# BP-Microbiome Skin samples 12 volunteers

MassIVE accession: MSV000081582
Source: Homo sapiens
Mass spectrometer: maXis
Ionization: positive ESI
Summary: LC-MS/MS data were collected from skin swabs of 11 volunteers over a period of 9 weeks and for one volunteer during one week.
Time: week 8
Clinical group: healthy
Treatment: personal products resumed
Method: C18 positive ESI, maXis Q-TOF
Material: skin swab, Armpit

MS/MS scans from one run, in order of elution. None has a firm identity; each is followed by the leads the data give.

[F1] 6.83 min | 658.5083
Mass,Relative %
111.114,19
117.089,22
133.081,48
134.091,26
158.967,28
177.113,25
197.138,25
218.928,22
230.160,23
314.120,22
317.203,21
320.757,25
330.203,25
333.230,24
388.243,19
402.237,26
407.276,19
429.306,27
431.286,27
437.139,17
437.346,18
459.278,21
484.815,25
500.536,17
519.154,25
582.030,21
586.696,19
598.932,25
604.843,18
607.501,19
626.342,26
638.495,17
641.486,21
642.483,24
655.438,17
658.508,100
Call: Ion formula probably C33H72NO11+. A better scan would help confirm this. Much of the strong signal is not assigned to this ion.

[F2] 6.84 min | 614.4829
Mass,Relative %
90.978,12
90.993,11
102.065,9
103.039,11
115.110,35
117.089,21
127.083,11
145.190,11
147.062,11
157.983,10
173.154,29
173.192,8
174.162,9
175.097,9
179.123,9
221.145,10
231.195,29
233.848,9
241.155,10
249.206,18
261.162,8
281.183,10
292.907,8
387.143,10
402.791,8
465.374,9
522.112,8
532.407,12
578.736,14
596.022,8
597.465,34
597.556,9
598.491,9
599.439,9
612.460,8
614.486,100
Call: Ion formula C31H68NO10+; adduct and structure open. A better scan would help confirm this.

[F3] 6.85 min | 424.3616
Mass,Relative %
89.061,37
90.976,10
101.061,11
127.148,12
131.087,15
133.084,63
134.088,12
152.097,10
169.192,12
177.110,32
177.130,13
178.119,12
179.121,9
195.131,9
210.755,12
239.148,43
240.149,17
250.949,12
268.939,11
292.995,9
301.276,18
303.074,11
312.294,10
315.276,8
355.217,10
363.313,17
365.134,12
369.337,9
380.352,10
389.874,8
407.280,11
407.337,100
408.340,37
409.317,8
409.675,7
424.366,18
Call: Likely Laureth-5, CCCCCCCCCCCCOCCOCCOCCOCCOCCO or a close isomer (C22H46O6, [M+NH4]+). Much of the strong signal is not assigned to this ion.

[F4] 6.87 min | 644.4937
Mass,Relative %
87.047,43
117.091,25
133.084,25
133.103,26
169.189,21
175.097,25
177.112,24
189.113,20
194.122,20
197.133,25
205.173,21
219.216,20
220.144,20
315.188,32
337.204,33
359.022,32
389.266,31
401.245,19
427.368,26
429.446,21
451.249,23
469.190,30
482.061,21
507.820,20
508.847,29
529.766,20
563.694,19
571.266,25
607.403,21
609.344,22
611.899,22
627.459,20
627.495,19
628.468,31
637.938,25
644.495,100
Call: Ion formula probably C32H70NO11+. A better scan would help confirm this. Much of the strong signal is not assigned to this ion.

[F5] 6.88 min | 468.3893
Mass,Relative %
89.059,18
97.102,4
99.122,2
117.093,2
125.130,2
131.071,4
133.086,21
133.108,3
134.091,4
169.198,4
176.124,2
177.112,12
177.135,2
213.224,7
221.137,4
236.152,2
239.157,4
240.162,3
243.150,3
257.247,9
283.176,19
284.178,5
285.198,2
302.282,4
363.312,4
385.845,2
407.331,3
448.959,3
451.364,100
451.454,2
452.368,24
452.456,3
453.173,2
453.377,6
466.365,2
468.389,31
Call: [M+NH4]+ of C24H50O7; a weak lead is Hexaethylene glycol monododecyl ether, CCCCCCCCCCCCOCCOCCOCCOCCOCCOCCO or something close to it. Class: Organooxygen compounds. (p = 0.68).
Ranked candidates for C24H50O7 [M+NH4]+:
  Hexaethylene glycol monododecyl ether, CCCCCCCCCCCCOCCOCCOCCOCCOCCOCCO (68%)
  not listed (32%)

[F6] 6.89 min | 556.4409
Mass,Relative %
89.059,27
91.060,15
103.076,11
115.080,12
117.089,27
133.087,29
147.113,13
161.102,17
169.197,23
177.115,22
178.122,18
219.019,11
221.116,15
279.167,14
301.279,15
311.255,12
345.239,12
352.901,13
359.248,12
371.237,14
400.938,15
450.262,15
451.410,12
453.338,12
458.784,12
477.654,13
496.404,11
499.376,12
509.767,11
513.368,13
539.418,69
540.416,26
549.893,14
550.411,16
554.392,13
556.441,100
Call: Ion formula probably C28H62NO9+.

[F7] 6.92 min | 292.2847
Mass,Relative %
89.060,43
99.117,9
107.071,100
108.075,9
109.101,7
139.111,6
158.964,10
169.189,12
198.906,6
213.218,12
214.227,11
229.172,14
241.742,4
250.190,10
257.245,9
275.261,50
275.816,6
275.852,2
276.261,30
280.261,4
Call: Assigned ions: 257.245 C16H33O2+, 139.111 C9H15O+, 109.101 C8H13+, 107.071 C4H11O3+, 99.117 C7H15+. C16H38NO3+; most likely C16H34O3 as [M+NH4]+. No structure assigned.

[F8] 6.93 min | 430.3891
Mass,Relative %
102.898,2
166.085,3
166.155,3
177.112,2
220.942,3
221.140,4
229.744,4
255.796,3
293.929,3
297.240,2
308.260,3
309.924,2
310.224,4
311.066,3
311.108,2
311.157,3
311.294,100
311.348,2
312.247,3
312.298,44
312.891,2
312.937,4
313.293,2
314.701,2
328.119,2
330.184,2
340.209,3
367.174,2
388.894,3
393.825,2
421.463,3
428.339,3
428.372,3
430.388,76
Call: Ion formula probably C25H52NO4+. (p = 0.63)

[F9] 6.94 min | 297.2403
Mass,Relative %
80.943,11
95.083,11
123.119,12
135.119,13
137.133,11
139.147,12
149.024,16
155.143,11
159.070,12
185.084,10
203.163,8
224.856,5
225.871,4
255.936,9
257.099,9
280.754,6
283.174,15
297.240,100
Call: Ion formula probably C18H33O3+. A better scan would help confirm this.

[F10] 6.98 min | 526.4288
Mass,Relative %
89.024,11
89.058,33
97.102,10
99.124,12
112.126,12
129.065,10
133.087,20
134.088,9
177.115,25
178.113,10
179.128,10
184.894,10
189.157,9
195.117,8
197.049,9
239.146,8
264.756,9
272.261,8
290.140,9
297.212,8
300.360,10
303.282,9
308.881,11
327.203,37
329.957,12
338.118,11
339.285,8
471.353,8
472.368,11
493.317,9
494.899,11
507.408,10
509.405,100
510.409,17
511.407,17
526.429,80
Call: Ion formula probably C27H60NO8+. Class: Organooxygen compounds. A better scan would help confirm this. (p = 0.89)

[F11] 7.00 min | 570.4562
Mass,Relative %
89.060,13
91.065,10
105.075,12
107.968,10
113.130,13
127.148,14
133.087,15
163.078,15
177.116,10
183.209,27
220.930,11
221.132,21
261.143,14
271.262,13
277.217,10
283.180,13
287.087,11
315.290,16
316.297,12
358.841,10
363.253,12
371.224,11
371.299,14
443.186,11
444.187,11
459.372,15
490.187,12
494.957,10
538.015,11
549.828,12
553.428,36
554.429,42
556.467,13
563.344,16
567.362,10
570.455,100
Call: Ion formula probably C29H64NO9+. A better scan would help confirm this.

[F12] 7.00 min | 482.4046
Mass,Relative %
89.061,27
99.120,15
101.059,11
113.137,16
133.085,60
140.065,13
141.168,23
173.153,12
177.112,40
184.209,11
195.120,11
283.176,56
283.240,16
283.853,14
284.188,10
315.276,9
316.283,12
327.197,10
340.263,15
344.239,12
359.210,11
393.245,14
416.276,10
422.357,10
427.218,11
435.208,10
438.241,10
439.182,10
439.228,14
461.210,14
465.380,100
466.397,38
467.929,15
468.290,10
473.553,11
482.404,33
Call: Ion formula C25H56NO7+; adduct and structure open. A better scan would help confirm this.

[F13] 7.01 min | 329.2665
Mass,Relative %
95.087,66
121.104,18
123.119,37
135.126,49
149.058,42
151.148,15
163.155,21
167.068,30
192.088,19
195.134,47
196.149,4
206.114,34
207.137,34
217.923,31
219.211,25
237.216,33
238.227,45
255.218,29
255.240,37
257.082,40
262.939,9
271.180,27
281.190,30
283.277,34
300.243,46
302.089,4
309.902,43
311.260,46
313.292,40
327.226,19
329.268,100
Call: Ion formula C19H37O4+; adduct and structure open. A better scan would help confirm this. Much of the strong signal is not assigned to this ion.

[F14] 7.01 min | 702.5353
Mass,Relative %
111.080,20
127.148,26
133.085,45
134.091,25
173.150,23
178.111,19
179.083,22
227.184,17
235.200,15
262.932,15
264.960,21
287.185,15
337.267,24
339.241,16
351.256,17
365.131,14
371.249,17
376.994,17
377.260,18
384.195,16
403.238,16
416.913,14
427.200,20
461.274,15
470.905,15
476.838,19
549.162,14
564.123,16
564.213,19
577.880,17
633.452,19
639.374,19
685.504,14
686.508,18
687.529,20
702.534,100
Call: Ion formula probably C35H76NO12+. A better scan would help confirm this. Much of the strong signal is not assigned to this ion.

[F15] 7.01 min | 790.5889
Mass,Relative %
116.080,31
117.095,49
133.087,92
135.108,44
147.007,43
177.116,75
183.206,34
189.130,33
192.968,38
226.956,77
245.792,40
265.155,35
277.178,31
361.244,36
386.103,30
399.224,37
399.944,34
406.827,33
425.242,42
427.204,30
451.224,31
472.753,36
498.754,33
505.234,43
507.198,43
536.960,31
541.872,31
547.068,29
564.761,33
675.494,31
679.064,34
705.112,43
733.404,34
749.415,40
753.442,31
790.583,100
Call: Ion formula probably C39H84NO14+. This spectrum alone may not be enough to confirm it. Much of the strong signal is not assigned to this ion.

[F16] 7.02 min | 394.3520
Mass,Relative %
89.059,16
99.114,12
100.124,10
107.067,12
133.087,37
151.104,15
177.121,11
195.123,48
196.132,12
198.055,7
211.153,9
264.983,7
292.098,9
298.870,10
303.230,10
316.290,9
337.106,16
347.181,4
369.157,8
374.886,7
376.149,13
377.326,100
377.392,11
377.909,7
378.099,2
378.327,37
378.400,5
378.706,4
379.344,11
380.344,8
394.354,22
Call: C21H48NO5+; most likely C21H44O5 as [M+NH4]+. No structure assigned. Class: Organooxygen compounds. A better scan would help confirm this. (p = 0.92).
Ranked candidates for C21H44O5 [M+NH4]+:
  2-[2-[2-(2-tridecoxyethoxy)ethoxy]ethoxy]ethanol, CCCCCCCCCCCCCOCCOCCOCCOCCO (21%)
  2-[2-[2-[2-(11-methyldodecoxy)ethoxy]ethoxy]ethoxy]ethanol, CC(C)CCCCCCCCCCOCCOCCOCCOCCO (9%)
  CCCCCCCCCC(C)CCOCCOCCOCCOCCO (in silico) (3%)
  not listed (67%)
